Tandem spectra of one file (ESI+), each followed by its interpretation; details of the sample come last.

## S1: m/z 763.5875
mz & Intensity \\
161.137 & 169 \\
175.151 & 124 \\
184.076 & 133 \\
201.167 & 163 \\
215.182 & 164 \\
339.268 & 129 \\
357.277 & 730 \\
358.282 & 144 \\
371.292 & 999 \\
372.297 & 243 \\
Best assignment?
Best ion formula, uncertain: C49H79O6+. Another ion of the same compound would help confirm this. Confidence 0.76. Observed at 8.6 min.

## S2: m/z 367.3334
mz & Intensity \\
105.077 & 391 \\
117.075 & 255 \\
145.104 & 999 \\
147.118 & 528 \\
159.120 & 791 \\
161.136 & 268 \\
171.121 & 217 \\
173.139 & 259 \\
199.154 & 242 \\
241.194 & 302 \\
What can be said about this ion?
Best ion formula, uncertain: C27H43+. This scan alone may not settle the call. Much of the strong signal is not assigned to this ion. Observed at 8.6 min.

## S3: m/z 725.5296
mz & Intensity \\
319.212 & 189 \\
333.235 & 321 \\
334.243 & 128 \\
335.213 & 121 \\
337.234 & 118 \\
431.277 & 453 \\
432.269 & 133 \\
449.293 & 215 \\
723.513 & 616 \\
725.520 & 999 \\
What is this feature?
Best ion formula, uncertain: C39H77N2NaO6P+. What was isolated is the M+2 isotope of that ion. Observed at 8.7 min.

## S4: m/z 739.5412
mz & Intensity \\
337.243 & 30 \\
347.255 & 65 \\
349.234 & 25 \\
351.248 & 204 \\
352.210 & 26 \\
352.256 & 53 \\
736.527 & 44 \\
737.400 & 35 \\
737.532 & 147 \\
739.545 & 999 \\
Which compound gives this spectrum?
Best ion formula, uncertain: C42H77NO7P+. What was isolated is the M+1 isotope of that ion. Observed at 8.7 min.

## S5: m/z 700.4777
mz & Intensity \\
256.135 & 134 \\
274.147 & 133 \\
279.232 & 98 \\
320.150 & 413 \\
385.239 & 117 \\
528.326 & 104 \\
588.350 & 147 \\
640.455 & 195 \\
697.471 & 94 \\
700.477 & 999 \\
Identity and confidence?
Ranked ion formulas (unconfirmed): C41H66NO8+ 0.19. Losses from the precursor: C2H4O2 to 640.455. Observed at 8.7 min.

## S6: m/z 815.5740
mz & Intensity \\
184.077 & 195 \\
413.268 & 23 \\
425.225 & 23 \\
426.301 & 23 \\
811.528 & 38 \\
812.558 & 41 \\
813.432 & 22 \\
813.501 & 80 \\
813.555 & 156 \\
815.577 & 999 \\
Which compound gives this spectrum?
No annotation. Observed at 8.9 min.

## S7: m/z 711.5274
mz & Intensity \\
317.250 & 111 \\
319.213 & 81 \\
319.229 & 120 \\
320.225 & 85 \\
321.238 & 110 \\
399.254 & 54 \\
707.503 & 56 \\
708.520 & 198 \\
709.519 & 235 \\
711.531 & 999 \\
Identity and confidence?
Likely formula C42H73NO6 ([M+Na]+, ion C42H73NNaO6+). What was isolated is the M+1 isotope of that ion. Confidence 0.74. Observed at 8.9 min.

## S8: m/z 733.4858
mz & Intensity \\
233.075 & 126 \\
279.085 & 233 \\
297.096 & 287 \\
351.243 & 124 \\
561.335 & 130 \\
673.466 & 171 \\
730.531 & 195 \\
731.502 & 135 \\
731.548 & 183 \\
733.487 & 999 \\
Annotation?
Losses from the precursor: C2H4O2 to 673.466. Observed at 9.0 min.

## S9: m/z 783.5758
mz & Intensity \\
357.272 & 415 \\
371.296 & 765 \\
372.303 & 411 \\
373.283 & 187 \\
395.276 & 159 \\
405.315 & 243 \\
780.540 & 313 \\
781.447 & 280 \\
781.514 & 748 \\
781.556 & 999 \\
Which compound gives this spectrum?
Best ion formula, uncertain: C44H81NO8P+. What was isolated is the M+1 isotope of that ion. Confidence 0.80. Observed at 9.2 min.

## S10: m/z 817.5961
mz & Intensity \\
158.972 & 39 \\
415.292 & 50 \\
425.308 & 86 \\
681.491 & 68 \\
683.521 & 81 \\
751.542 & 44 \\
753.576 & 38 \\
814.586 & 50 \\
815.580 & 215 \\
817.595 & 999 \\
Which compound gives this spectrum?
Losses from the precursor: CH2O2 + H2O to 753.576. Observed at 9.2 min.

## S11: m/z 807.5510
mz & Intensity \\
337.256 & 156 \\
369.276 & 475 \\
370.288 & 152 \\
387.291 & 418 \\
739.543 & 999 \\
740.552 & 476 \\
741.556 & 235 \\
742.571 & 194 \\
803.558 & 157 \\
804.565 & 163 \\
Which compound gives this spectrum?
Fragments: 387.291 C25H39O3+, 337.256 C17H37O6+. Best ion formula, uncertain: C46H80O9P+. Observed at 9.4 min.

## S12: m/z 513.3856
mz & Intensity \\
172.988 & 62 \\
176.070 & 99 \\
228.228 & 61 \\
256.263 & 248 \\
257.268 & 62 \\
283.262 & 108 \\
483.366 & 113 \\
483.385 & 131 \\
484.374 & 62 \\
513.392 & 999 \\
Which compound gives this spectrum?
Best ion formula, uncertain: C28H53N2O6+. This scan alone may not settle the call. Observed at 9.4 min.

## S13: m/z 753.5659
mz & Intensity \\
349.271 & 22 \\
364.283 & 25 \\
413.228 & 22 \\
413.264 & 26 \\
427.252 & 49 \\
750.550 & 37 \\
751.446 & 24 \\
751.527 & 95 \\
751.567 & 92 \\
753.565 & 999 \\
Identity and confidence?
Best ion formula, uncertain: C43H79NO7P+. What was isolated is the M+1 isotope of that ion. Observed at 9.5 min.

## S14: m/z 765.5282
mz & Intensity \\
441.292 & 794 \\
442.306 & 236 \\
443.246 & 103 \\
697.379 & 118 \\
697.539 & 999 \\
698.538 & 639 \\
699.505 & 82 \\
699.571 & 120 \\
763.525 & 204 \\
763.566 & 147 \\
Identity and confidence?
Best ion formula, uncertain: C43H75NO8P+. What was isolated is the M+1 isotope of that ion. Observed at 9.8 min.

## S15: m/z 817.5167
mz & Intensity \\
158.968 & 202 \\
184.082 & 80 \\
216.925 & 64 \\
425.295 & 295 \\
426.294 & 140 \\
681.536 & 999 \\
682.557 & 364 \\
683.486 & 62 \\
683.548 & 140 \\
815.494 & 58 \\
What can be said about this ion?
Best ion formula, uncertain: C45H79KO8P+. Another ion of the same compound would help confirm this. Confidence 0.69. Observed at 10.5 min.

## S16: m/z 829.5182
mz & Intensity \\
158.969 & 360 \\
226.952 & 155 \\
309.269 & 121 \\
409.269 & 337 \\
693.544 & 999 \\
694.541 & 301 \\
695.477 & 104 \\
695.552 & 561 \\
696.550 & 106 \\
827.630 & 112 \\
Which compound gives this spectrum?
Best ion formula, uncertain: C46H79KO8P+. Another ion of the same compound would help confirm this. Confidence 0.71. Observed at 10.6 min.

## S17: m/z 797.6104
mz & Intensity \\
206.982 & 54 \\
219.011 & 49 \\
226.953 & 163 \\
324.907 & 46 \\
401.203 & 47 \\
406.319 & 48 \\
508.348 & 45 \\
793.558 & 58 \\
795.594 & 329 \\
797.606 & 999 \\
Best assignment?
Best ion formula, uncertain: C46H86O8P+. Another ion of the same compound would help confirm this. Observed at 10.6 min.

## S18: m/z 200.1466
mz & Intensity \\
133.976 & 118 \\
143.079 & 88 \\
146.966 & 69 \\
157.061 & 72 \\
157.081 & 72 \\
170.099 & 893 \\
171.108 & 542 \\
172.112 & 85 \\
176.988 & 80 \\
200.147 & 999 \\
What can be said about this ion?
Ranked ion formulas (unconfirmed): C11H22NS+ 0.17. Observed at 13.1 min.

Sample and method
Source given for the study: animalia
Acquired on: maXis
Preparation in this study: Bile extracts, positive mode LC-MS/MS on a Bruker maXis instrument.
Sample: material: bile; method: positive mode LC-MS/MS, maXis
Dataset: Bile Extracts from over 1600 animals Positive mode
